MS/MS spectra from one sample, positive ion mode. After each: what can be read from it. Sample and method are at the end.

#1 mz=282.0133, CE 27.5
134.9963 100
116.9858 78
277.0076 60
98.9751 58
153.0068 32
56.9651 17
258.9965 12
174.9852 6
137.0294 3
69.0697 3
Probably not a sample metabolite as such: calcium adduct ion, CaC6H12NO9+.

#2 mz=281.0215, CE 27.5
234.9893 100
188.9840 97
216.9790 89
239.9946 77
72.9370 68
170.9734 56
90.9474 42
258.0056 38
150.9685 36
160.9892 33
Reads as inorganic or metal-containing ion.

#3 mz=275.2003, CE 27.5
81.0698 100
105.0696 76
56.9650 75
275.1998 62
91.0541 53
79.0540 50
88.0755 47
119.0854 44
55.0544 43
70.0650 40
Small ions: 119.0854 C9H11+, 105.0696 C8H9+, 91.0541 C7H7+, 81.0698 C6H9+, 79.0540 C6H7+, 70.0650 C4H8N+, 55.0544 C4H7+. Often a marker: 91.0541 (benzyl or tropylium), 70.0650 (proline immonium); isomers are possible.

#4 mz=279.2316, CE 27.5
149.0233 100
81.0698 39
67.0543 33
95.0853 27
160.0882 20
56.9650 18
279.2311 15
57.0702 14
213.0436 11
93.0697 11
Ion formula C18H31O2+; adduct and structure open. Some main peaks are unassigned, so the spectrum may be mixed.

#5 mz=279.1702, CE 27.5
120.0806 100 C8H10N+
86.0963 92 C5H12N+
149.0233 26 C8H5O3+
103.0541 8 C8H7+
279.1696 6 precursor
166.0861 6 C9H12NO2+
98.9752 5
116.9857 4
57.0701 3
93.0698 2
[M+H]+ of C15H22N2O3; a weak lead is H-Ile-Phe, CCC(C)C(N)C(=O)NC(Cc1ccccc1)C(=O)O or something close to it. Class: Carboxylic acids and derivatives.
Candidates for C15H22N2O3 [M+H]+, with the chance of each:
H-Leu-Phe-OH, CC(C)CC(N)C(=O)NC(Cc1ccccc1)C(=O)O: 0.12
H-Phe-Leu-OH, CC(C)CC(NC(=O)C(N)Cc1ccccc1)C(=O)O: 0.06
H-Ile-Phe, CCC(C)C(N)C(=O)NC(Cc1ccccc1)C(=O)O: 0.05
Phenylalanylisoleucine, CCC(C)C(NC(=O)C(N)Cc1ccccc1)C(=O)O: 0.03
none of these: 0.74

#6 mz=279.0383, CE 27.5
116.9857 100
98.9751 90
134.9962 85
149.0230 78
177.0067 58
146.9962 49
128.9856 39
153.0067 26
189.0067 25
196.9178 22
Probably not a sample metabolite as such: calcium adduct ion, CaC8H15O8+.

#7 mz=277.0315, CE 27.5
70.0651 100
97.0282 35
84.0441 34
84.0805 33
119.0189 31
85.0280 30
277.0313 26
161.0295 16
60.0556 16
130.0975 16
Small ions: 97.0282 C5H5O2+, 85.0280 C4H5O2+, 84.0441 C4H6NO+, 70.0651 C4H8N+. Often a marker: 84.0441 (glutamate or glutamine fragment), 70.0651 (proline immonium); isomers are possible.

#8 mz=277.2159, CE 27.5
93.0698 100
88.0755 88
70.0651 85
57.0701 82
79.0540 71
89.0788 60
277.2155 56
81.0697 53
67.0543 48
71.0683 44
Small ions: 93.0698 C7H9+, 81.0697 C6H9+, 79.0540 C6H7+, 70.0651 C4H8N+, 67.0543 C5H7+, 57.0701 C4H9+. Often a marker: 70.0651 (proline immonium); isomers are possible.

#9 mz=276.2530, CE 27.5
276.2526 100 precursor
214.2161 72 C13H28NO+ (C2H6O2 lost)
88.0756 46 C4H10NO+
157.0493 36
70.0650 33 C4H8N+
102.0911 28 C5H12NO+
108.0524 21
107.0487 18
57.0700 16 C4H9+
87.0438 16 C4H7O2+
C15H34NO3+; most likely C15H33NO3 as [M+H]+. No structure assigned.
Candidates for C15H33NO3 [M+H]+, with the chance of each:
CCCCCCCCCN(CCO)CCOCCO (in silico): 0.20
none of these: 0.80

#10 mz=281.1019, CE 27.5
223.0599 100 C11H11O5+ (C3H6O lost)
190.0257 36 C10H6O4+•
162.0309 29 C9H6O3+•
107.0491 21 C7H7O+
208.0364 19 C10H8O5+•
207.0295 13
163.0389 11 C9H7O3+
281.1019 10 precursor
116.9856 9
98.9752 8
C14H17O6+; most likely C14H16O6 as [M+H]+. No structure assigned.

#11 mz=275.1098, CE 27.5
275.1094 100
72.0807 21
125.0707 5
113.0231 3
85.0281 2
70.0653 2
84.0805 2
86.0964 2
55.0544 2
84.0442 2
Ranked ion formulas (unconfirmed): C8H15N6O5+, score 0.45. Small ions: 125.0707 C6H9N2O+, 86.0964 C5H12N+, 85.0281 C4H5O2+, 84.0805 C5H10N+, 84.0442 C4H6NO+, 72.0807 C4H10N+, 70.0653 C4H8N+, 55.0544 C4H7+.

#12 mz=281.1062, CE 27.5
123.0788 100 C6H9N3+•
281.1059 32 precursor
122.0710 15 C6H8N3+
81.0445 13 C4H5N2+
82.0524 9
165.0766 5 C7H9N4O+
55.0419 3
91.0540 3
120.0806 3
200.0710 2
[M+H]+ of C12H16N4O2S; best candidate, uncertain: Cc1ncc(Cn2c(C)c(CCO)sc2=O)c(N)n1.
Candidates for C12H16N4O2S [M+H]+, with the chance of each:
Cc1ncc(Cn2c(C)c(CCO)sc2=O)c(N)n1: 0.66
none of these: 0.34

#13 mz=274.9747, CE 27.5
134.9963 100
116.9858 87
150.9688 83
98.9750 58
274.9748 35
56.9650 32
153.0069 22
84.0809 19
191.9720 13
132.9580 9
Reads as inorganic or metal-containing ion.

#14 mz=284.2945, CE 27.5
284.2942 100 precursor
57.0701 13 C4H9+
116.1068 8 C6H14NO+
72.0441 5 C3H6NO+
102.0910 5 C5H12NO+
71.0853 5 C5H11+
130.1227 3 C7H16NO+
69.0698 1 C5H9+
85.1009 1 C6H13+
279.9382 1
[M+H]+ of C18H37NO; a weak lead is N,N-dimethylhexadecanamide, CCCCCCCCCCCCCCCC(=O)N(C)C or something close to it. Class: Fatty Acyls.
Candidates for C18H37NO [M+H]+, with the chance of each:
N,N-dimethylhexadecanamide, CCCCCCCCCCCCCCCC(=O)N(C)C: 0.61
none of these: 0.39

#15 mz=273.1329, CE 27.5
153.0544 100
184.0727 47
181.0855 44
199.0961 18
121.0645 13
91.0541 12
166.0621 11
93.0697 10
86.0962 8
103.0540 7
Ranked ion formulas (unconfirmed): C13H21O6+, score 0.74. The first would be C13H20O6 as [M+H]+. Under C13H21O6+: fragments: 199.0961 C10H15O4+, 181.0855 C10H13O3+, 153.0544 C8H9O3+, 121.0645 C8H9O+, 103.0540 C8H7+, 93.0697 C7H9+, 91.0541 C7H7+.

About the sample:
Organism listed for the study: Manihot esculenta
MS platform: Q Exactive
Title: Reference metabolome of Manihot esculenta, several tissues, redundant spectra removed
